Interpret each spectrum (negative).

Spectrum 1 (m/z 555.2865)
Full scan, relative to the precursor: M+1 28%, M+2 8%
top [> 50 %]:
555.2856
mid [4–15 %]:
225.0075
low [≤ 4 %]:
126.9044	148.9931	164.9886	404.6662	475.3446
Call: Tentative composition C25H47O11S-. This scan alone may not settle the call. Retention 7.1 min.

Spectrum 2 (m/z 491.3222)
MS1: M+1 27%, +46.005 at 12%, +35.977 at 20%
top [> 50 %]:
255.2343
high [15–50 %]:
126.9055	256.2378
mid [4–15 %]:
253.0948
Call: Tentative composition C25H47O9-. This scan alone may not settle the call. Retention 8.0 min.

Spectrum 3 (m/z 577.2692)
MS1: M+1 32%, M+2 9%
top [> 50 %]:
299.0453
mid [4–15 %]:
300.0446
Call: A weak lead: SQMG 16:0, C25H48O11S, [M+Na-2H]-. Another ion of the same compound would help confirm this. Retention 7.1 min.

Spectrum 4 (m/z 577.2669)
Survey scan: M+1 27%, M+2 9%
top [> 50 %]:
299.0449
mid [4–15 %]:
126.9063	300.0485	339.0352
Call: A weak lead: SQMG 16:0, C25H48O11S, [M+Na-2H]-. Another ion of the same compound would help confirm this. Retention 7.1 min.

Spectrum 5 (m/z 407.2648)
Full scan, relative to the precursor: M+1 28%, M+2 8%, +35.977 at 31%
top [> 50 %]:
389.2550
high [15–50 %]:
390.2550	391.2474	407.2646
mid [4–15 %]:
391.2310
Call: Tentative composition C20H39O8-. This scan alone may not settle the call. Retention 8.4 min.

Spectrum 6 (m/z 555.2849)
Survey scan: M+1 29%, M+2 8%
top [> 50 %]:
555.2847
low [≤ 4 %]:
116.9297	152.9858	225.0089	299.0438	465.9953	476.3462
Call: Tentative composition C25H47O11S-. This scan alone may not settle the call. Retention 7.1 min.

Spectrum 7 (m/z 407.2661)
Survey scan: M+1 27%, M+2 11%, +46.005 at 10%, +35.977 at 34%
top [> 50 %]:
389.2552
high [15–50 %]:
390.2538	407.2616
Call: Tentative composition C20H39O8-. This scan alone may not settle the call. Retention 8.7 min.

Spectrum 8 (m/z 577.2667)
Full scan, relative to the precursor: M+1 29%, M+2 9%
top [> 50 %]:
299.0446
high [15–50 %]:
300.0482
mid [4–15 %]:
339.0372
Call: A weak lead: SQMG 16:0, C25H48O11S, [M+Na-2H]-. Another ion of the same compound would help confirm this. Retention 7.1 min.

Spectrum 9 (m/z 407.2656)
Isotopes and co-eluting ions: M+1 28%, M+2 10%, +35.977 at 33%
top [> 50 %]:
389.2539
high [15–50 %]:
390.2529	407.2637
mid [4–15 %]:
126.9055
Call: Tentative composition C20H39O8-. This scan alone may not settle the call. Retention 8.6 min.

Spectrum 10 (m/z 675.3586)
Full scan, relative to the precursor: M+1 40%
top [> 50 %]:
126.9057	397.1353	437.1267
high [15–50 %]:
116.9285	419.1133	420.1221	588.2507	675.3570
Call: Tentative composition C31H56NaO14-. Retention 7.4 min.

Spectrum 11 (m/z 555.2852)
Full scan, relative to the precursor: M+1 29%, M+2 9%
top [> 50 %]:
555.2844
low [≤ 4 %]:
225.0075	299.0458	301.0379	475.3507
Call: A weak lead: SQMG 16:0, C25H48O11S, [M-H]-. Retention 7.1 min.

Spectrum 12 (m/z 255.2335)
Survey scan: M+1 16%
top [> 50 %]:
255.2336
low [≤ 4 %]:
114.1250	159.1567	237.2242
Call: Composition C16H31O2-; not identified further. This scan alone may not settle the call. Retention 8.9 min.

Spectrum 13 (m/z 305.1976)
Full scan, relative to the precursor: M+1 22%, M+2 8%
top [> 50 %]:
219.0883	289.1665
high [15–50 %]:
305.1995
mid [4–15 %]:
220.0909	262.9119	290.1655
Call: Tentative composition C15H29O6-. This scan alone may not settle the call. Retention 8.5 min.

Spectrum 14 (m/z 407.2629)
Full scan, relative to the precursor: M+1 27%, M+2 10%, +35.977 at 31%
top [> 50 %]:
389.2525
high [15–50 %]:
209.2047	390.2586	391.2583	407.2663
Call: Tentative composition C24H39O3S-. This scan alone may not settle the call. Retention 8.4 min.

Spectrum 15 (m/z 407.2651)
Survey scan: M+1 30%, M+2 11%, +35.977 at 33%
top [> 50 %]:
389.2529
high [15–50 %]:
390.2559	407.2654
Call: Tentative composition C20H39O8-. This scan alone may not settle the call. Retention 8.6 min.

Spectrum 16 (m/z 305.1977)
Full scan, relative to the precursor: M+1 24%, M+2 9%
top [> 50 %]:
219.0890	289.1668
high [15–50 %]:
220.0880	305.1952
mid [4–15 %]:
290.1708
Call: Tentative composition C15H29O6-. This scan alone may not settle the call. Retention 8.8 min.

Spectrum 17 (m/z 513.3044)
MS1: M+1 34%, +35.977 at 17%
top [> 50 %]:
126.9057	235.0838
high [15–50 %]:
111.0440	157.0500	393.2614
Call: Tentative composition C25H46NaO9-. Another ion of the same compound would help confirm this. Retention 8.0 min.

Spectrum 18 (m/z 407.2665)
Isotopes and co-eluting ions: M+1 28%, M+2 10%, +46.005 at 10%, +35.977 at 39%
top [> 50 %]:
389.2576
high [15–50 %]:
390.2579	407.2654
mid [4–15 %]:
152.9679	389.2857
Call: Tentative composition C20H39O8-. This scan alone may not settle the call. Retention 8.8 min.

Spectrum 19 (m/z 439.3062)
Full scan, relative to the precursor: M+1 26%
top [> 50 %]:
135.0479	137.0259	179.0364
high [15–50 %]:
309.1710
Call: Composition C25H43O6-; not identified further. This scan alone may not settle the call. Retention 8.5 min.

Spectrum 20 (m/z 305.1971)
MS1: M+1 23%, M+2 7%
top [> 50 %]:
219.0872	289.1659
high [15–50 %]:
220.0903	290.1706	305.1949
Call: Tentative composition C15H29O6-. This scan alone may not settle the call. Retention 8.6 min.

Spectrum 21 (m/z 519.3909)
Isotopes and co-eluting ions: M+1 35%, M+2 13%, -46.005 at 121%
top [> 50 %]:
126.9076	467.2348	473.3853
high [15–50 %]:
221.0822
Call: Tentative composition C28H55O8-. This scan alone may not settle the call. Much of the strong signal is not assigned to this ion. Retention 8.9 min.

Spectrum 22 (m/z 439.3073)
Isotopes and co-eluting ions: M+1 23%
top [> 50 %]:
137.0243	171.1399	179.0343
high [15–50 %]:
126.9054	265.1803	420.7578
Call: Composition C25H43O6-; not identified further. This scan alone may not settle the call. Retention 8.5 min.
Ranked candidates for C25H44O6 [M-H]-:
  C=C(CC(CCC(=O)OCC(CC)CCCC)C(=O)OCC(CC)CCCC)C(=O)O, p=0.22
  not listed, p=0.78

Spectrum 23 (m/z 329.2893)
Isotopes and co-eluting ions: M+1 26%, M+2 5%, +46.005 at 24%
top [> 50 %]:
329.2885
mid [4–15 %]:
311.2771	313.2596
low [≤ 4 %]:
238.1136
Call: Tentative composition C20H41OS-. This scan alone may not settle the call. Retention 8.9 min.

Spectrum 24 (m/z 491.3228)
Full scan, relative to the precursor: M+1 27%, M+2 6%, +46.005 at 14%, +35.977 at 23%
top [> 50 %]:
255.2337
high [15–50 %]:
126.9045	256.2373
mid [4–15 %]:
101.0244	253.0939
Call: A weak lead: MGMG 16:0, C25H48O9, [M-H]-. This scan alone may not settle the call. Retention 8.0 min.

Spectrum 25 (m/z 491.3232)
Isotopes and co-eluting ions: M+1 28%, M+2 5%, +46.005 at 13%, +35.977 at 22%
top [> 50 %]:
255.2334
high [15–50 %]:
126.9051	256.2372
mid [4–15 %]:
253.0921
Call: A weak lead: MGMG 16:0, C25H48O9, [M-H]-. This scan alone may not settle the call. Retention 8.0 min.

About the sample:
Organism or sample type: Asparagopsis taxiformis
Acquired on: Bruker timsTOF
Time: Fall
Sampling year: 2022
Material: gametophyte thalli
Extract: crude extract
This injection: month: 10
Dataset: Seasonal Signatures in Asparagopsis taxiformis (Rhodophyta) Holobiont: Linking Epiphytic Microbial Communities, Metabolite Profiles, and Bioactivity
